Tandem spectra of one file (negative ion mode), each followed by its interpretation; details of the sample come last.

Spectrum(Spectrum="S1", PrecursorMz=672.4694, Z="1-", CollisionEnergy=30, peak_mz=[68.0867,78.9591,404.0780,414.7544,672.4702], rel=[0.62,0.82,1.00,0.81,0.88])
Tentative composition C37H68O8P-. The selected precursor is its M+1 isotope peak. Eluted at 989 s.

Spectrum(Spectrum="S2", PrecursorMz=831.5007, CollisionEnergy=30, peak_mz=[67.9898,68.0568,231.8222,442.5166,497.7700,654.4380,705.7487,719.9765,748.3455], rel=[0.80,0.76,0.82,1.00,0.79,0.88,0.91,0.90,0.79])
Tentative composition C41H77NaO13P-. Another ion of the same compound would help confirm this. Some main peaks are unassigned, so the spectrum may be mixed. Eluted at 1001 s.

Spectrum(Spectrum="S3", PrecursorMz=1193.7529, Z="1-", CollisionEnergy=30, peak_mz=[57.0807,87.0088,290.0869,347.1014,410.7758,463.1237,554.6370], rel=[0.21,1.00,0.39,0.27,0.31,0.27,0.28], annotation=["","C3H3O3-","","C17H17NO7-•","","",""])
Tentative composition C60H109N2O21-. Eluted at 1002 s.
Possible structures for C60H110N2O21 [M-H]- (probability): GM3 d18:1/19:0, CCCCCCCCCCCCCC=CC(O)C(COC1OC(CO)C(OC2OC(CO)C(O)C(OC3(C(=O)O)CC(O)C(NC(C)=O)C(C(O)C(O)CO)O3)C2O)C(O)C1O)NC(=O)CCCCCCCCCCCCCCCCCC, p=0.22; GM3 d20:1/17:0, CCCCCCCCCCCCCCCC=CC(O)C(COC1OC(CO)C(OC2OC(CO)C(O)C(OC3(C(=O)O)CC(O)C(NC(C)=O)C(C(O)C(O)CO)O3)C2O)C(O)C1O)NC(=O)CCCCCCCCCCCCCCCC, p=0.12; CCCCCCCCCCCCCC=CC(O)C(COC1OC(CO)C(OC2OC(CO)C(O)C(OC3(C(=O)O)CC(O)C(NC(=O)CC)C(C(O)C(O)CO)O3)C2O)C(O)C1O)NC(=O)CCCCCCCCCCCCCCCCC, p=0.05; something else, p=0.61

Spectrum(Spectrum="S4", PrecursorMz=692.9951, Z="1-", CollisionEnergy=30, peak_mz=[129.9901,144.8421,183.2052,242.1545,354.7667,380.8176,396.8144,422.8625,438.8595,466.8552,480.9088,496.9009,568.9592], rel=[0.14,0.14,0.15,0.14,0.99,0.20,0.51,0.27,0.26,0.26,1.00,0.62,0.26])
Reads as inorganic or metal-containing ion. Eluted at 1005 s.

Spectrum(Spectrum="S5", PrecursorMz=1578.0543, Z="1-", CollisionEnergy=30, peak_mz=[50.9306,54.7634,65.8043,91.8057,91.8105,96.1686,101.8013,103.8907,107.2769,140.0114,191.5428,241.8961,281.2484,283.2438,327.2342,788.5295], rel=[0.07,0.08,0.07,0.11,0.16,0.07,0.09,0.09,0.08,0.10,0.08,0.10,1.00,0.35,0.61,0.58], annotation=["","","","","","","","","","C2H7NO4P-","","","C18H33O2-","","",""])
[2M-H]- of PE 40:7, C45H76NO8P. Another ion of the same compound would help confirm this. Eluted at 1009 s.

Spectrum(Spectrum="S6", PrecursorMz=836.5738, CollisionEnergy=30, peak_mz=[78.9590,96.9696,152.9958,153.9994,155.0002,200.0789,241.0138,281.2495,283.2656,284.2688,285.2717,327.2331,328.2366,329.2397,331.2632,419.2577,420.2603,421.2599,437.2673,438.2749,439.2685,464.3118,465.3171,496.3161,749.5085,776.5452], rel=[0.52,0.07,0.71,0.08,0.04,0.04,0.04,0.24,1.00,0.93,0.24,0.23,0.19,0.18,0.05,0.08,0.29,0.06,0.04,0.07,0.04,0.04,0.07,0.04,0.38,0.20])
Tentative composition C47H81NO9P-. The selected precursor is its M+2 isotope peak. The spectrum may be mixed. Eluted at 1010 s.

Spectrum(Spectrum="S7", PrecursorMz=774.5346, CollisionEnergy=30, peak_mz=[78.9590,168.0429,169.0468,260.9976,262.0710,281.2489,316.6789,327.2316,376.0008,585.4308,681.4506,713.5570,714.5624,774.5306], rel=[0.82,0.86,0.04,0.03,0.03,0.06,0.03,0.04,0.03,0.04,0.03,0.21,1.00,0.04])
Tentative composition C45H75NO7P-. The selected precursor is its M+2 isotope peak. The spectrum may be mixed. Eluted at 1017 s.

Spectrum(Spectrum="S8", PrecursorMz=699.4954, Z="1-", CollisionEnergy=30, peak_mz=[51.0306,102.8610,255.2335,279.2328,353.8774,439.6776,699.4979], rel=[0.03,0.03,0.45,1.00,0.04,0.04,0.06], annotation=["","","C16H31O2-","C18H31O2-","","","C39H72O8P- (precursor)"])
Likely 1-palmitoyl-2-linoleoyl-glycero-3-phosphoethanol, CCCCCC=CCC=CCCCCCCCC(=O)OC(COC(=O)CCCCCCCCCCCCCCC)COP(=O)(O)OCC or a close isomer (C39H73O8P, [M-H]-). Eluted at 1017 s.
Possible structures for C39H73O8P [M-H]- (probability): 1-palmitoyl-2-linoleoyl-glycero-3-phosphoethanol, CCCCCC=CCC=CCCCCCCCC(=O)OC(COC(=O)CCCCCCCCCCCCCCC)COP(=O)(O)OCC, p=0.22; CCCCCC=CCC=CCCCCCCCC(=O)OCC(COP(=O)(O)OCC)OC(=O)CCCCCCCCCCCCCCC, p=0.14; CCCCCC=CCC=CCCCCCCCC(=O)OC(COC(=O)CCCCCCCCCCCCCCCC)COP(=O)(O)OC, p=0.04; something else, p=0.60

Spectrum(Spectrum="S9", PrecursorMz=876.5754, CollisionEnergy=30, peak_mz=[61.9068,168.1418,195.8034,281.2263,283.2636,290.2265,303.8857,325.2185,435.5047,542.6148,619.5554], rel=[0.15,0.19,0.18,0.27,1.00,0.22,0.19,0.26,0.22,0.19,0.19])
Tentative composition C49H83NO10P-. Eluted at 1019 s.

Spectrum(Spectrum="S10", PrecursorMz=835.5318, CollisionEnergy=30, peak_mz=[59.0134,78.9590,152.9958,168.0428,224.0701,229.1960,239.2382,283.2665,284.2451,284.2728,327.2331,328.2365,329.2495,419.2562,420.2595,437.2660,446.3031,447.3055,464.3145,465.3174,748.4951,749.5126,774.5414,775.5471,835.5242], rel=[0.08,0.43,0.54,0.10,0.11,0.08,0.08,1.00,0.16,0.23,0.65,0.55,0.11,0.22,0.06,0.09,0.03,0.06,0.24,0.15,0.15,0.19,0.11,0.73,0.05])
The ion is C46H77NO10P-. The selected precursor is its M+1 isotope peak. The spectrum may be mixed. Eluted at 1022 s.

Spectrum(Spectrum="S11", PrecursorMz=929.5374, CollisionEnergy=30, peak_mz=[53.9080,152.9960,223.1541,241.0115,279.2334,283.2645,521.3375,559.0162,583.2642,646.0873,861.5386], rel=[0.12,0.20,0.17,0.21,0.97,1.00,0.16,0.17,0.17,0.17,0.60], annotation=["","","C10H23O5-","","C18H31O2-","C18H35O2-","C28H51NaO5P-","","C27H45NaO10P-","",""])
Likely the lipid PI 36:2 (C45H83O13P, [M-H+HCOONa]-). Another ion of the same compound would help confirm this. Eluted at 1022 s.

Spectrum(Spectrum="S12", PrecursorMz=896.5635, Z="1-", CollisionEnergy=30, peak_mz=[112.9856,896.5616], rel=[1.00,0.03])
Tentative composition C48H83NO12P-. Another ion of the same compound would help confirm this. Some main peaks are unassigned, so the spectrum may be mixed. Eluted at 1032 s.

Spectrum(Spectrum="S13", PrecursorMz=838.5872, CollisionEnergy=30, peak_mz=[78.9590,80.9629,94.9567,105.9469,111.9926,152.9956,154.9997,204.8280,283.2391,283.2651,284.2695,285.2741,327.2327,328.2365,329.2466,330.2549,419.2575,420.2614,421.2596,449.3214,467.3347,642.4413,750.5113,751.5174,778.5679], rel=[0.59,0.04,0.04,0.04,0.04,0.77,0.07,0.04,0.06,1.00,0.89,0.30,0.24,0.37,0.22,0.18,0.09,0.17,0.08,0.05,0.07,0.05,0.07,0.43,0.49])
Tentative composition C47H83NO9P-. The selected precursor is its M+2 isotope peak. The spectrum may be mixed. Eluted at 1032 s.

Spectrum(Spectrum="S14", PrecursorMz=806.4968, CollisionEnergy=30, peak_mz=[78.9590,140.0119,196.0383,253.1896,255.2327,256.2364,259.2437,279.2331,280.2359,281.2401,303.2332,738.5075,746.5507], rel=[0.06,0.05,0.04,0.04,0.77,0.06,0.04,0.19,0.14,0.14,1.00,0.35,0.04], annotation=["O3P-","","","","C16H31O2-","","C19H31-","C18H31O2-","","","C20H31O2-","",""])
Likely the lipid PE 36:4 (C41H74NO8P, [M-H+HCOONa]-). Another ion of the same compound would help confirm this. Eluted at 1032 s.

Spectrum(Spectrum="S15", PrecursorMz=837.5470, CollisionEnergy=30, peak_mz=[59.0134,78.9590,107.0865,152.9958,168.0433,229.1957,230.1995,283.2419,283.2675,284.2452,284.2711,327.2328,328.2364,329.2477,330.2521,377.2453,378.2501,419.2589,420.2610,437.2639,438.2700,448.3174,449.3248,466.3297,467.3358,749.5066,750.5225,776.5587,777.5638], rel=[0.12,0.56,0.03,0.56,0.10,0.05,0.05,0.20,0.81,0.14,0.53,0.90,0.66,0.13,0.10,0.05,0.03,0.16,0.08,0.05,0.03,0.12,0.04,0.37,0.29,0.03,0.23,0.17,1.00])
The ion is C46H79NO10P-. The selected precursor is its M+1 isotope peak. The spectrum may be mixed. Eluted at 1035 s.

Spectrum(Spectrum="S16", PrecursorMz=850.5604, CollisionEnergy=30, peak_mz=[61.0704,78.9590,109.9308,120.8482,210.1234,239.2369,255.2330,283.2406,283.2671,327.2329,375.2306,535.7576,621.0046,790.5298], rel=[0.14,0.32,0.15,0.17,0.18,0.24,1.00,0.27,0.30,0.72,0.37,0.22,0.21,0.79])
The ion is C47H81NO10P-. This scan alone may not settle the call. Eluted at 1035 s.

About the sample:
Instrument: Thermo Q Exactive Orbitrap
Method: negative mode
Run type: pooled QC
Run details: sample source: Heart; material: Heart; chromatography: Reversed phase; Imtakt Cadenza CD-C18 (150 x 2.1mm, 3um)
Study: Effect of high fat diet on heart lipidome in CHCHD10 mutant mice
